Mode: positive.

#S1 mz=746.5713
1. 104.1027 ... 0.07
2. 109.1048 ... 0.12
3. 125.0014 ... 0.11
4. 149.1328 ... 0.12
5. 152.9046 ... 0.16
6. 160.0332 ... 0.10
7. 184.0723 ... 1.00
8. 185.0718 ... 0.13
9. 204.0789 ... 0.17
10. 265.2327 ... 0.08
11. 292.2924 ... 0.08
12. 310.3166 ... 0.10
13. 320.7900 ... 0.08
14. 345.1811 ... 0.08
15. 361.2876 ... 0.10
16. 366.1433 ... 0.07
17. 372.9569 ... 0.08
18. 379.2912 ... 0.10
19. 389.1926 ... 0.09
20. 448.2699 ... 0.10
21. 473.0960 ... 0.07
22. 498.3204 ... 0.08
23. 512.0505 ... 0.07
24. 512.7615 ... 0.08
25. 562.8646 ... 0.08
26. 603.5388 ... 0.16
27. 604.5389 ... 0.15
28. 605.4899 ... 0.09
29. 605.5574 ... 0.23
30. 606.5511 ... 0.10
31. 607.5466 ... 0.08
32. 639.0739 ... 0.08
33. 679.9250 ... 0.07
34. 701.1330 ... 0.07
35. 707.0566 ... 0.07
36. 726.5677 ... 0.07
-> Losses from the precursor: C2H8NO4P to 605.5574. Low-mass fragments fit 149.1328 C11H17+. Retention time: 6.7 min.

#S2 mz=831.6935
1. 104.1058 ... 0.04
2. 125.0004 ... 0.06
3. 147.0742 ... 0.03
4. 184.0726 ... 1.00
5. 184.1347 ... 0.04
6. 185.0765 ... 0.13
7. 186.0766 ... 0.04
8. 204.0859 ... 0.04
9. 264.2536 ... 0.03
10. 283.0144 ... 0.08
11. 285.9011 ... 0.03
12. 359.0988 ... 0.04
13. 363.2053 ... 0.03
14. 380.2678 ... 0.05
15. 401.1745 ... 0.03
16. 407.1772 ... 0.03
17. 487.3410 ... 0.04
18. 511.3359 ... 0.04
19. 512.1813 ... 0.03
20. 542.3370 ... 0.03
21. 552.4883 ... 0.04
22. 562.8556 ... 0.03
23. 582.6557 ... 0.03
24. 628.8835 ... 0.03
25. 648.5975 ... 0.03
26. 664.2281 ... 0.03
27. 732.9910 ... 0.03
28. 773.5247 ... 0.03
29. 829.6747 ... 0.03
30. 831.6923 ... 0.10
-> A weak lead: SM 42:1;O3, C47H95N2O7P, [M+H]+. Confidence 0.57. Retention time: 6.8 min.
Peak assignments: 125.0004 = C2H6O4P+; 831.6923 = C47H96N2O7P+ precursor

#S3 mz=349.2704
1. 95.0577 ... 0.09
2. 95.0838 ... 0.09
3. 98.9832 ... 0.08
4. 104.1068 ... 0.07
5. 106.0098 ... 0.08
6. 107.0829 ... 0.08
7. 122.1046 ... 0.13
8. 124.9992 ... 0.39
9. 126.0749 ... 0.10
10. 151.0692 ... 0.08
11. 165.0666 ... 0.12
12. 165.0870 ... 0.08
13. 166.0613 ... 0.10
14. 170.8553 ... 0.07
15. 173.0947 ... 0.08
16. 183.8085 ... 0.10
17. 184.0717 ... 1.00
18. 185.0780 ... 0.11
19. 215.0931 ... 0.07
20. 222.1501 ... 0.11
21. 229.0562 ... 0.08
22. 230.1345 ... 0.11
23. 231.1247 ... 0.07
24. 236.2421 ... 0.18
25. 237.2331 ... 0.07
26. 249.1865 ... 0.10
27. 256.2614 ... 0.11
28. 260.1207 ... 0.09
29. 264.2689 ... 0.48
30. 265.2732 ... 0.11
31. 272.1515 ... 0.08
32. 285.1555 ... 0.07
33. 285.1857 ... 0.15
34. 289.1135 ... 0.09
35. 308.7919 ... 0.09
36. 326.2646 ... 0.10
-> Low-mass fragments fit 104.1068 C5H14NO+. Retention time: 7.5 min.

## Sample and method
MS platform: maXis
Run type: blank
Study: WinCF pH Experiment Dec 2015
Keywords: Cystic Fibrosis
Accession: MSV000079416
